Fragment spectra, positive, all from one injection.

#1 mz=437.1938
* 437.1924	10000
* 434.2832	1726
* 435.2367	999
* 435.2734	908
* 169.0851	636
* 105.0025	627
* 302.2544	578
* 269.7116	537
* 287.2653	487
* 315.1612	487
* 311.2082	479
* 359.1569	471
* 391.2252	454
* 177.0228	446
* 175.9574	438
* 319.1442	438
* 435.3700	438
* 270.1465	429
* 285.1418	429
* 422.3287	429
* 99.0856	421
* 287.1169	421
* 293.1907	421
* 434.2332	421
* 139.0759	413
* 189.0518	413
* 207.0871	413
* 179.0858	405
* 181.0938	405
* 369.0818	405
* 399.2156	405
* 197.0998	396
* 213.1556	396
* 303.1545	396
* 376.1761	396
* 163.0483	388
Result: Best ion formula, uncertain: C24H30NaO6+. Another ion of the same compound would help confirm this. Observed at 225 s.

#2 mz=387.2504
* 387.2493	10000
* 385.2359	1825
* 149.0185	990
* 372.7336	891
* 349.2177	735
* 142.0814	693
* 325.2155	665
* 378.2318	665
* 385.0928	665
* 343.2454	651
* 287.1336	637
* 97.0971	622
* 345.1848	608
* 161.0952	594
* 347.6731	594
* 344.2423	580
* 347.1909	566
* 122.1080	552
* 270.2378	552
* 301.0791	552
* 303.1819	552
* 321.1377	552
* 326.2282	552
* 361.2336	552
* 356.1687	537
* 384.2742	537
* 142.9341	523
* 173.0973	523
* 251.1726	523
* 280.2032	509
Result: The ion is C22H36NaO4+. A better scan would help confirm this. Observed at 325 s.

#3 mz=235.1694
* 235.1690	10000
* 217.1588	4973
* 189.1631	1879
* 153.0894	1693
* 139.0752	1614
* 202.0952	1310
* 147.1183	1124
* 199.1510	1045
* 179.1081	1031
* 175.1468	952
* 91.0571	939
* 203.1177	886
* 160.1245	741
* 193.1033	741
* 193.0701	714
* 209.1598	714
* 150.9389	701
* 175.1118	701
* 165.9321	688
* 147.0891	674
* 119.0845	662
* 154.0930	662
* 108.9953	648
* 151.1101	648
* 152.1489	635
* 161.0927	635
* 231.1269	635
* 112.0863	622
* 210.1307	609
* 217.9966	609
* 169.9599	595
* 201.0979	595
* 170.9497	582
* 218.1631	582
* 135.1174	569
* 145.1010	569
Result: The ion is C15H23O2+. Observed at 273 s.

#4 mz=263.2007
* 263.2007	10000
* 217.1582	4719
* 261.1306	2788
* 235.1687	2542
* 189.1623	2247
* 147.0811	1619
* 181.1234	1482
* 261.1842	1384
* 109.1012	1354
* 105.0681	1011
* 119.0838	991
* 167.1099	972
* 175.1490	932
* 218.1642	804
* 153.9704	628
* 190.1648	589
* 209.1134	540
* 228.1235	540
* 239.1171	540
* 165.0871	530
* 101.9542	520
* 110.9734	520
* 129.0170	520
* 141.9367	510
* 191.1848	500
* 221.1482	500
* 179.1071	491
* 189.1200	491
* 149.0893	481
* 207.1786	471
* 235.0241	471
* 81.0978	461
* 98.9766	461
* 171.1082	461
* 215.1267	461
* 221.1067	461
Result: Best ion formula, uncertain: C17H27O2+. Observed at 294 s.
Ranked candidates for C17H26O2 [M+H]+: CCOC(=O)C=C(C)C=CC1=C(C)CCCC1(C)C 0.15; none of these 0.85
Annotated peaks: m/z 263.2007 C17H27O2+ precursor; m/z 235.1687 C15H23O2+; m/z 217.1582 C15H21O+; m/z 189.1623 C14H21+; m/z 181.1234 C11H17O2+; m/z 179.1071 C11H15O2+; m/z 175.1490 C13H19+; m/z 147.0811 C10H11O+; m/z 119.0838 C9H11+; m/z 109.1012 C8H13+; m/z 105.0681 C8H9+

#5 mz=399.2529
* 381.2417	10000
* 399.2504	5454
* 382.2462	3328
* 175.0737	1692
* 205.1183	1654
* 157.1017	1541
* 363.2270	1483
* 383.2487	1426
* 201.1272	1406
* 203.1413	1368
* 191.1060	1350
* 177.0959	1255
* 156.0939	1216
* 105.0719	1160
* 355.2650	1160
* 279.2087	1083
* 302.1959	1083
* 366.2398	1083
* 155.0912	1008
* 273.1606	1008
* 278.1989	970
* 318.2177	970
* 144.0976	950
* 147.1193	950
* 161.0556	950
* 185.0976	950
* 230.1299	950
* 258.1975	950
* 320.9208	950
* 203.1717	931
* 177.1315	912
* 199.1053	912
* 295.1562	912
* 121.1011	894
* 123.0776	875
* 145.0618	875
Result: Best ion formula, uncertain: C25H35O4+. Observed at 257 s.
Annotated peaks: m/z 399.2504 C25H35O4+ precursor; m/z 381.2417 C25H33O3+; m/z 355.2650 C24H35O2+; m/z 279.2087 C21H27+; m/z 203.1413 C14H19O+; m/z 201.1272 C14H17O+; m/z 191.1060 C12H15O2+; m/z 185.0976 C13H13O+; m/z 175.0737 C11H11O2+; m/z 157.1017 C12H13+; m/z 121.1011 C9H13+

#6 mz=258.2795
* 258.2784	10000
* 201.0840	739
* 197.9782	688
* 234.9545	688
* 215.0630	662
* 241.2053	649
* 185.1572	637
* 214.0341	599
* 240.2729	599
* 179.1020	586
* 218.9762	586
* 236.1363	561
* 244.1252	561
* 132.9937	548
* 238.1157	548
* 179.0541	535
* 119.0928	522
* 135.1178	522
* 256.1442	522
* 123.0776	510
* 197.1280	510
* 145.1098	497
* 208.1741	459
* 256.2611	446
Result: Best ion formula, uncertain: C16H36NO+. A better scan would help confirm this. Observed at 316 s.

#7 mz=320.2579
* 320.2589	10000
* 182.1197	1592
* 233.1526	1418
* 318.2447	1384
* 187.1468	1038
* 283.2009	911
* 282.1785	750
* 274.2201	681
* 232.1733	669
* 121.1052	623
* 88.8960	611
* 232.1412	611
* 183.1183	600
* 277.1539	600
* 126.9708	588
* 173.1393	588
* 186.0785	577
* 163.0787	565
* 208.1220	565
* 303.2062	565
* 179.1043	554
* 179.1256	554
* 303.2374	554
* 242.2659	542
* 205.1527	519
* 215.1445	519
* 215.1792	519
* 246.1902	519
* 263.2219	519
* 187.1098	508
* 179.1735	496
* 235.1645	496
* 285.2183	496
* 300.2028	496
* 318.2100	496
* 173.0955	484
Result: Best ion formula, uncertain: C20H34NO2+. Observed at 325 s.

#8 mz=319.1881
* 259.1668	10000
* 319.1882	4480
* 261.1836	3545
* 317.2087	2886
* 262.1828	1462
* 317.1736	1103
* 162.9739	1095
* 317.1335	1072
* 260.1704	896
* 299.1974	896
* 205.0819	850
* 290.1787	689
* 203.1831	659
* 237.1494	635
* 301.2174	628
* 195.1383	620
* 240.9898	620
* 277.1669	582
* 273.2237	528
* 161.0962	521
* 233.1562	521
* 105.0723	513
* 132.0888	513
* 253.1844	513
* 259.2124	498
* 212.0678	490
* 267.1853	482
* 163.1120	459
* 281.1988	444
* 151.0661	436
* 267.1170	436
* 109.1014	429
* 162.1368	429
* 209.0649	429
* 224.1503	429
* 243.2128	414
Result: Best ion formula, uncertain: C17H28NaO4+. Observed at 221 s.
Annotated peaks: m/z 319.1882 C17H28NaO4+ precursor; m/z 259.1668 C15H24NaO2+; m/z 237.1494 C14H21O3+; m/z 233.1562 C15H21O2+; m/z 205.0819 C10H14NaO3+; m/z 195.1383 C12H19O2+; m/z 163.1120 C11H15O+; m/z 161.0962 C11H13O+; m/z 109.1014 C8H13+

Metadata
Organism or sample type: Cyanobacteria
Acquired on: maXis
Study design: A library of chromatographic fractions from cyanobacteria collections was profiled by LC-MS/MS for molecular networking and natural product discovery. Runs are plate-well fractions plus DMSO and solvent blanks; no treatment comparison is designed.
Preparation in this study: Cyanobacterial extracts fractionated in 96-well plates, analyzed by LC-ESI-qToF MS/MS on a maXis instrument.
Sample metadata: method: LC-ESI-qToF MS/MS, maXis
Data set: Cyanobacteria
Repository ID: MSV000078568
